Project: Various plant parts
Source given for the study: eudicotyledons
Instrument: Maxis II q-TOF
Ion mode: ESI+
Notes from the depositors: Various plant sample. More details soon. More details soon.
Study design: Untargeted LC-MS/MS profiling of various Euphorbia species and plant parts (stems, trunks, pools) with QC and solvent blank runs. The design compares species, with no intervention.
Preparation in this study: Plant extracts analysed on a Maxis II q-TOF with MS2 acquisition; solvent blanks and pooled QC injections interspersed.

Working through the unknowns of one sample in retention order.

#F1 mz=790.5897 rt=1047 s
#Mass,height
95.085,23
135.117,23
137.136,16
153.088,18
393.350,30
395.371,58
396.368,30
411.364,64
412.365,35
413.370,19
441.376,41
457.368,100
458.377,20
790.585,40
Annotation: By mass alone: 95.085 C7H11+. No confident formula. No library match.

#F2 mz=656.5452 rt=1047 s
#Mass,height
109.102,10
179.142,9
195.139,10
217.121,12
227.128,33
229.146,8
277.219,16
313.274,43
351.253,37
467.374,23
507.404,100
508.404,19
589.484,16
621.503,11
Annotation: Tentative composition C38H74NO7+. A better scan would help confirm this. (p = 0.88)

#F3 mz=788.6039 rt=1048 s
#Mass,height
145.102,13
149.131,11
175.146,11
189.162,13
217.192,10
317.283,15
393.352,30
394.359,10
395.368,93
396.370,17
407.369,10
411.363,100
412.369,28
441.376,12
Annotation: By mass alone: 145.102 C11H13+. No confident formula. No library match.

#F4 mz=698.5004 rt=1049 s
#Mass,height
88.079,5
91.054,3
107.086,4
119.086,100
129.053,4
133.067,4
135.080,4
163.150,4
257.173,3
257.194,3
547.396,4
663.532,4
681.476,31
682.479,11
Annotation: Losses from the precursor: NH3 to 681.476. Tentative composition C42H68NO7+. (p = 0.72).
Candidates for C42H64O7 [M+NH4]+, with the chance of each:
  27% CCCCCCCCCCCCCCCCCC(=O)OCC(O)C1OC(c2ccc(C)c(C)c2)OC2COC(c3ccc(C)c(C)c3)OC21
  73% none of these

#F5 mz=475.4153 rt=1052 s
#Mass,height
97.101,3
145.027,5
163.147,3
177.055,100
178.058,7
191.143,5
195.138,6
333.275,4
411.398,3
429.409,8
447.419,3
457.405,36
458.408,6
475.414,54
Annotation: Losses from the precursor: H2O to 457.405. Composition C31H55O3+; not identified further.

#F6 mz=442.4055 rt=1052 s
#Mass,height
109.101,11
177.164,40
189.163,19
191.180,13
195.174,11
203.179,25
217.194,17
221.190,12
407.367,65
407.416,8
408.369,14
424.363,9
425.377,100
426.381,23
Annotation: Losses from the precursor: NH3 to 425.377, H2O + NH3 to 407.367. C30H52NO+; most likely C30H48O as [M+NH4]+. No structure assigned. A better scan would help confirm this. (p = 0.91)

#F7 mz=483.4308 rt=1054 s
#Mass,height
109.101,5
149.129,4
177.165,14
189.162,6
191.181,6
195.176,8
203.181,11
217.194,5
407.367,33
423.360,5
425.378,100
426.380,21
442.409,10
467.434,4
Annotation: Tentative composition C32H55N2O+. (p = 0.55)

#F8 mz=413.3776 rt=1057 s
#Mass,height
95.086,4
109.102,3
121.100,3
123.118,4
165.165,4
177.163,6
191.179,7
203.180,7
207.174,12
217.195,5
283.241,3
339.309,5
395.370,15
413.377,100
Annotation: Composition C29H49O+; not identified further. (p = 0.98).
Candidates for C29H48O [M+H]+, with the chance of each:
  15% C=C(C)C1CCC2(C)CCC3(C)C(CCC4C5(C)CC(O)C(C)(C)C5CCC43C)C12
  4% C=C(C)C1CCC2(C)CCC3C(CCC4C3(C)CCC3C(C)(C)C(O)CCC34C)C12
  4% CC(C)C1CCC2C3=CCC4C(CCC5C(C)(C)C(O)CCC45C)C3(C)CCC21C
  77% none of these

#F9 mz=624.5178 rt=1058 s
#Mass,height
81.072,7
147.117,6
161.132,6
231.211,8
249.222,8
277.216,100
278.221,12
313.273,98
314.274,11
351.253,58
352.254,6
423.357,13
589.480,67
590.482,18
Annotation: Losses from the precursor: H2O + NH3 to 589.480. C37H70NO6+; most likely C37H66O6 as [M+NH4]+. No structure assigned. (p = 0.97)

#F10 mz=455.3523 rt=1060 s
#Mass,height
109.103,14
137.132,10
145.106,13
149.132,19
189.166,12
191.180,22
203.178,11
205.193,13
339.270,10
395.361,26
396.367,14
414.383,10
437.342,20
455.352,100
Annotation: Losses from the precursor: H2O to 437.342. Composition C30H47O3+; not identified further. May be an in-source fragment.

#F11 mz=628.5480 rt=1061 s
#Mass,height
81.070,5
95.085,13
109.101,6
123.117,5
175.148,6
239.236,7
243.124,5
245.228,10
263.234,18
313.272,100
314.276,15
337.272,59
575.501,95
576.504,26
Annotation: Tentative composition C37H74NO6+.

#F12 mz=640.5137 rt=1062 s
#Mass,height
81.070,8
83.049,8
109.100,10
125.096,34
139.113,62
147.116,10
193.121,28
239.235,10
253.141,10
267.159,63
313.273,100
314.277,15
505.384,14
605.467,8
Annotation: Tentative composition C37H70NO7+. Likely class: Fatty Acyls. (p = 0.85).
Candidates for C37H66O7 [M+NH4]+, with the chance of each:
  9% Bullatacin, CCCCCCCCCCC(O)C1CCC(C2CCC(C(O)CCCCCCCCCCC(O)CC3=CC(C)OC3=O)O2)O1
  7% Bullatacinone, CCCCCCCCCCC(O)C1CCC(C2CCC(C(O)CCCCCCCCCCC3CC(CC(C)=O)C(=O)O3)O2)O1
  4% CCCCCCCCCCCCC(O)C1CCC(C(O)CCCCCCC(=O)CCCCCC(O)CC2=CC(C)OC2=O)O1
  80% none of these

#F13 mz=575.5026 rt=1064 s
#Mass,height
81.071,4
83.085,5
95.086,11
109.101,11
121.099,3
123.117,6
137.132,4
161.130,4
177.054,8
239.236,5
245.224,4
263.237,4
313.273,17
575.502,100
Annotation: Tentative composition C37H67O4+. (p = 0.54)

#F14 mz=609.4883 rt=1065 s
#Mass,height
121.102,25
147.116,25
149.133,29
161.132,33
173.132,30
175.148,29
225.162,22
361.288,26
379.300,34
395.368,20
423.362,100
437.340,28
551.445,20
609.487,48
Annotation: Tentative composition C40H65O4+. (p = 0.88)

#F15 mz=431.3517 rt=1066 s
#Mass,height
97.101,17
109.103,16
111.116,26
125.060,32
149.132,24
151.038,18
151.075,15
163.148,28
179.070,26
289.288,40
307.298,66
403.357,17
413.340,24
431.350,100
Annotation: Losses from the precursor: H2O to 413.340, CO to 403.357. Tentative composition C28H47O3+. (p = 0.84)
